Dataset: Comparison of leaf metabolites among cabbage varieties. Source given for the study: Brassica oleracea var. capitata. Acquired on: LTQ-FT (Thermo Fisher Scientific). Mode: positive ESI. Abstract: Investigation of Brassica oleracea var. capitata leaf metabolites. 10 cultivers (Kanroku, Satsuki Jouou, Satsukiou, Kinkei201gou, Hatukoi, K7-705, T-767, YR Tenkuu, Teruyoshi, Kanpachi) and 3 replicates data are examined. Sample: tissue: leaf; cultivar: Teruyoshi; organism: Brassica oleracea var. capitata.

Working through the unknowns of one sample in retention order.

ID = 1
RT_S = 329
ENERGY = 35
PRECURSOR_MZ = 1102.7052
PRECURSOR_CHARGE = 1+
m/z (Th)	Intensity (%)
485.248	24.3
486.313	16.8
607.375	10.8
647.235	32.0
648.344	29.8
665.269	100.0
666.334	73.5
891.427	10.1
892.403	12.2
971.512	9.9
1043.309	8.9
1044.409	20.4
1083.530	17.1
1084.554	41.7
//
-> [M+H]+ of C60H92N8O11; a weak lead is Aureobasidin A, CCC(C)C1NC(=O)C2CCCN2C(=O)C(Cc2ccccc2)N(C)C(=O)C(Cc2ccccc2)NC(=O)C(C(C)C)N(C)C(=O)C(C(C)CC)OC(=O)C(C(C)(C)O)N(C)C(=O)C(CC(C)C)NC(=O)C(C(C)C)N(C)C1=O or something close to it. What was isolated is the M+1 isotope of that ion. (p = 0.52)

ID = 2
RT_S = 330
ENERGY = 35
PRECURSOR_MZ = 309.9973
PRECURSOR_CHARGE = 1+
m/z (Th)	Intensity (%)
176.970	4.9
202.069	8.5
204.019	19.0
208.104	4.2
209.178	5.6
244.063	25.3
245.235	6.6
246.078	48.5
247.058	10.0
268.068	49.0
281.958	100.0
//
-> Likely inorganic or metal-containing ion. This scan alone may not settle the call. (p = 0.78)

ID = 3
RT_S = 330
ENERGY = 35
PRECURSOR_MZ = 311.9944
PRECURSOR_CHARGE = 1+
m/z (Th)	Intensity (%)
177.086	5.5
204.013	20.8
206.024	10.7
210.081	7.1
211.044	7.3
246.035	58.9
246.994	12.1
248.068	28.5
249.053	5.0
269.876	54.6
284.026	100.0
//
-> Likely inorganic or metal-containing ion. This scan alone may not settle the call. (p = 0.78)

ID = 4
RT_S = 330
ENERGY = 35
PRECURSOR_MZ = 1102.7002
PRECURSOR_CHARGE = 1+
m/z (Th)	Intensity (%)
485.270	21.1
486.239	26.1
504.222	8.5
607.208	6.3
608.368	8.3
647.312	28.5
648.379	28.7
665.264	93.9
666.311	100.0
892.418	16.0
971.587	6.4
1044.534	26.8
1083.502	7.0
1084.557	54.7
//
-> [M+H]+ of C60H92N8O11; a weak lead is Aureobasidin A, CCC(C)C1NC(=O)C2CCCN2C(=O)C(Cc2ccccc2)N(C)C(=O)C(Cc2ccccc2)NC(=O)C(C(C)C)N(C)C(=O)C(C(C)CC)OC(=O)C(C(C)(C)O)N(C)C(=O)C(CC(C)C)NC(=O)C(C(C)C)N(C)C1=O or something close to it. What was isolated is the M+1 isotope of that ion. (p = 0.52)

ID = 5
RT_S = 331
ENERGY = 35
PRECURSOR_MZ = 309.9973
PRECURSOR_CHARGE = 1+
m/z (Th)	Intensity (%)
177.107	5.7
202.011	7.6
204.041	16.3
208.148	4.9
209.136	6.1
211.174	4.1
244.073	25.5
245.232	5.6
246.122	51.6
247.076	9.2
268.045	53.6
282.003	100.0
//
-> Likely inorganic or metal-containing ion. This scan alone may not settle the call. (p = 0.78)

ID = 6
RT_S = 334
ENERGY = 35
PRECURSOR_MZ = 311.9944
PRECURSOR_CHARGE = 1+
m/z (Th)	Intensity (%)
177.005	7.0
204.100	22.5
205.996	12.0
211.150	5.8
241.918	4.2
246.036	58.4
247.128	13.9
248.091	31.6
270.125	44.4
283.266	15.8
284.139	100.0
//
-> Likely metal adduct ion. This scan alone may not settle the call. (p = 0.69)

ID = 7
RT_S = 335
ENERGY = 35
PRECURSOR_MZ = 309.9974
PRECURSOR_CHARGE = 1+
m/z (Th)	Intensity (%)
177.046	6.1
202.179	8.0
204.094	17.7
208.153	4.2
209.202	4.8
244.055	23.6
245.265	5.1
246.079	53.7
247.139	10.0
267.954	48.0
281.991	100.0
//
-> Likely inorganic or metal-containing ion. This scan alone may not settle the call. (p = 0.78)

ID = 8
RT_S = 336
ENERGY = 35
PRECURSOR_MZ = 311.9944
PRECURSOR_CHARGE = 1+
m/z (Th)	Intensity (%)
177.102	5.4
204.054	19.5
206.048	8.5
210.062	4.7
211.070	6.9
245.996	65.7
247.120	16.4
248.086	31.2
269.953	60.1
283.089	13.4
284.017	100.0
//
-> Likely metal adduct ion. This scan alone may not settle the call. (p = 0.69)

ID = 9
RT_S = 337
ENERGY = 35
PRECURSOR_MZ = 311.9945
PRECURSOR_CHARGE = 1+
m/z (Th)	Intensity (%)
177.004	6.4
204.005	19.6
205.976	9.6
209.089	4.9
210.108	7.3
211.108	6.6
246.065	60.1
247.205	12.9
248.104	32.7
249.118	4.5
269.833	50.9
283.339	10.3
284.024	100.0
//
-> Likely metal adduct ion. This scan alone may not settle the call. (p = 0.69)

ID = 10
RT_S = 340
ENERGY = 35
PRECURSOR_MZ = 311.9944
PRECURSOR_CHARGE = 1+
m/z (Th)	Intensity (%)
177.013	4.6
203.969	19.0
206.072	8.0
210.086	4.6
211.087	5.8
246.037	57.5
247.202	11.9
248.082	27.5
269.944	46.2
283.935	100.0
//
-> Likely metal adduct ion. This scan alone may not settle the call. (p = 0.69)

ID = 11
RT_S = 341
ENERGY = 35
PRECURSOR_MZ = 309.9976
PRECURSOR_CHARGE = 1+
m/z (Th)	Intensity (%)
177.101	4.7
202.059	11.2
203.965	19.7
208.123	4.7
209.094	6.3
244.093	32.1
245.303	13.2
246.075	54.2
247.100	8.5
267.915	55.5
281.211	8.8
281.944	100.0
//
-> Likely inorganic or metal-containing ion. This scan alone may not settle the call. (p = 0.78)

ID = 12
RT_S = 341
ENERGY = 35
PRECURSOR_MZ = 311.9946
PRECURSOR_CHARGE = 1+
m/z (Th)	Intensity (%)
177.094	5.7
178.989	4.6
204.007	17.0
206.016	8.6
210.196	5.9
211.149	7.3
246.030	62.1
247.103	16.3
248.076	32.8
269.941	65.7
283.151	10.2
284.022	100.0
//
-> Likely metal adduct ion. This scan alone may not settle the call. (p = 0.69)

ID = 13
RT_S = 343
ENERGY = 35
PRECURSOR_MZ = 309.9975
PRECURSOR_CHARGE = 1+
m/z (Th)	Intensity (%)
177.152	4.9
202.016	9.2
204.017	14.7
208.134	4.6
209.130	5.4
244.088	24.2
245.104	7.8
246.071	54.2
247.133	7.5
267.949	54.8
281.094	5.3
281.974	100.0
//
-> Likely inorganic or metal-containing ion. This scan alone may not settle the call. (p = 0.78)

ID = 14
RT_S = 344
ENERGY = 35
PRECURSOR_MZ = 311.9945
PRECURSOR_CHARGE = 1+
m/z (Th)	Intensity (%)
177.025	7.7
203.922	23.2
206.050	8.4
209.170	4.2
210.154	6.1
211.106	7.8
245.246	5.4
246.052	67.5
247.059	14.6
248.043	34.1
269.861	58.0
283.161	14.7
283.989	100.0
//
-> Likely metal adduct ion. This scan alone may not settle the call. (p = 0.69)

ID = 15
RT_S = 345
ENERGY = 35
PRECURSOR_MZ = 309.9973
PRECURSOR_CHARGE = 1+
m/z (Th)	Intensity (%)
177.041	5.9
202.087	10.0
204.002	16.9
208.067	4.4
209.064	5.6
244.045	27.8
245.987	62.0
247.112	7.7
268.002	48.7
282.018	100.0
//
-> Likely inorganic or metal-containing ion. This scan alone may not settle the call. (p = 0.78)

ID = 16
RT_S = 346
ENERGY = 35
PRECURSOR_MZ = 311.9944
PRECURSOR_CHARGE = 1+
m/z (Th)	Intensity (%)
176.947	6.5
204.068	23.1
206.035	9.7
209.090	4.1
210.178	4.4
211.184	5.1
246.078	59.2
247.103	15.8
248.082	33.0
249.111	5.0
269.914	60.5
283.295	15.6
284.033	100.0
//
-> Likely metal adduct ion. This scan alone may not settle the call. (p = 0.69)

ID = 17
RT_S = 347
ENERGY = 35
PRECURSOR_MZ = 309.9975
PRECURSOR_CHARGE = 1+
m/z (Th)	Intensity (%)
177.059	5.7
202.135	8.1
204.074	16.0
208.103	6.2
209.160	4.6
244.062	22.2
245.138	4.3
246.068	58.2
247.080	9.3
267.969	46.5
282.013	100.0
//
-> Likely inorganic or metal-containing ion. This scan alone may not settle the call. (p = 0.78)

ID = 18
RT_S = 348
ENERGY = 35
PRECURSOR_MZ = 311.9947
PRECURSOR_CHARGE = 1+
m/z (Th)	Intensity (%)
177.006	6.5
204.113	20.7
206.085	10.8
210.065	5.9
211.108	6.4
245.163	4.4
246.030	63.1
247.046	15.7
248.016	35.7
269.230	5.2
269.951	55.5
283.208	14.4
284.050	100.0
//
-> Likely metal adduct ion. This scan alone may not settle the call. (p = 0.69)

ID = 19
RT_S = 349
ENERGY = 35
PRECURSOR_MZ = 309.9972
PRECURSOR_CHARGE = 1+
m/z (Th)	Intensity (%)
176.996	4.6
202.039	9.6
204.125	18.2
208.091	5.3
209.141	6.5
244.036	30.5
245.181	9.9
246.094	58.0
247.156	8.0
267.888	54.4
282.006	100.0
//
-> Likely inorganic or metal-containing ion. This scan alone may not settle the call. (p = 0.78)

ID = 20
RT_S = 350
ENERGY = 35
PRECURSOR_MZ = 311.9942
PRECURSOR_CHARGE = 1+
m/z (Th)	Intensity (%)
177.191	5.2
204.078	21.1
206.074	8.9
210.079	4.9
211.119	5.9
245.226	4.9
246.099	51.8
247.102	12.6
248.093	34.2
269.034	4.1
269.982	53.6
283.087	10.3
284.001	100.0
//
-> Likely inorganic or metal-containing ion. This scan alone may not settle the call. (p = 0.78)

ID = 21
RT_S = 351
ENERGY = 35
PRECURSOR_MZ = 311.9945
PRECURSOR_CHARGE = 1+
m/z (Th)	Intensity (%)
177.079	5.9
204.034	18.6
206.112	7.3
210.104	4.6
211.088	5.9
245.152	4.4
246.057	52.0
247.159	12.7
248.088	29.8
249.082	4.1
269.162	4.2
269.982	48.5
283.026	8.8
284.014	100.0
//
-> Likely inorganic or metal-containing ion. This scan alone may not settle the call. (p = 0.78)

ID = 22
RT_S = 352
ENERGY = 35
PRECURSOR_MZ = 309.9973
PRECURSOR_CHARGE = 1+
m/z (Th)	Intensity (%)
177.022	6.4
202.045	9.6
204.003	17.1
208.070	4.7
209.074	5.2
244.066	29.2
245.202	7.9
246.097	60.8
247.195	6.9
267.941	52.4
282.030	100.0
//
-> Likely inorganic or metal-containing ion. This scan alone may not settle the call. (p = 0.78)

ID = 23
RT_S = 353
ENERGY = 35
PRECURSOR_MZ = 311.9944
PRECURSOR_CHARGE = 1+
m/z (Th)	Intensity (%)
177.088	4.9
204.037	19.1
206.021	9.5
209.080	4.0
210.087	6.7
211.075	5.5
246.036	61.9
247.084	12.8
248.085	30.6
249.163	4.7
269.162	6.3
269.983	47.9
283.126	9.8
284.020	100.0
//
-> Likely inorganic or metal-containing ion. This scan alone may not settle the call. (p = 0.78)

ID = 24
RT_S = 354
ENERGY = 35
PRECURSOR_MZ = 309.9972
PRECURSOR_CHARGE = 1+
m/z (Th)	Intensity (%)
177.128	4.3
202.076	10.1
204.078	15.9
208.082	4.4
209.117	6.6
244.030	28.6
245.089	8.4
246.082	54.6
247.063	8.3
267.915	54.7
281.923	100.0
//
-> Likely inorganic or metal-containing ion. This scan alone may not settle the call. (p = 0.78)

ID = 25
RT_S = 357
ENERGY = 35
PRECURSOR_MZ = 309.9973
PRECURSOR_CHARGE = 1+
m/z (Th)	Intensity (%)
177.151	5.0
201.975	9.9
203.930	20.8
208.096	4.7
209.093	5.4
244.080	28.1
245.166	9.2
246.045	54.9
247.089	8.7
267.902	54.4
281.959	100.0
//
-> Likely inorganic or metal-containing ion. This scan alone may not settle the call. (p = 0.78)

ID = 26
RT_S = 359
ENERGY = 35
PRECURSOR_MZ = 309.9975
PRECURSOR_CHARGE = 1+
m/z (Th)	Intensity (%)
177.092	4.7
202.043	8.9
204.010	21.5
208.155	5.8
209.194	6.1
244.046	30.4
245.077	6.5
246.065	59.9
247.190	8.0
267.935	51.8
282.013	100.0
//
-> Likely inorganic or metal-containing ion. This scan alone may not settle the call. (p = 0.78)

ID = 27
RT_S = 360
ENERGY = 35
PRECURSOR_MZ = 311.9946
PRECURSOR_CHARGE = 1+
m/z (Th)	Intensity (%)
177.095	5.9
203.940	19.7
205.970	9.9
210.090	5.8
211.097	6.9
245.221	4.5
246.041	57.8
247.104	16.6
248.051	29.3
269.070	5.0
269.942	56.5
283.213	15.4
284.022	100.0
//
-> Likely inorganic or metal-containing ion. This scan alone may not settle the call. (p = 0.78)

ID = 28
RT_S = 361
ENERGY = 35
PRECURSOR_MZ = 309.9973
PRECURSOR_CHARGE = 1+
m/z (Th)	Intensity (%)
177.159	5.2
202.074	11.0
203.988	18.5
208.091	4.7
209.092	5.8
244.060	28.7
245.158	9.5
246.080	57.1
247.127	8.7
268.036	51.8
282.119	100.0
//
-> Likely inorganic or metal-containing ion. This scan alone may not settle the call. (p = 0.78)

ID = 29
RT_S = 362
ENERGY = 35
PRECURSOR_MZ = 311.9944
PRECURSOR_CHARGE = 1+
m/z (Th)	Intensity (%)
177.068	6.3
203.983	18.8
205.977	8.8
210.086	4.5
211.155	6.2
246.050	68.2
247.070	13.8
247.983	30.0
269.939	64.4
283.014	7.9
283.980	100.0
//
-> Likely inorganic or metal-containing ion. This scan alone may not settle the call. (p = 0.78)
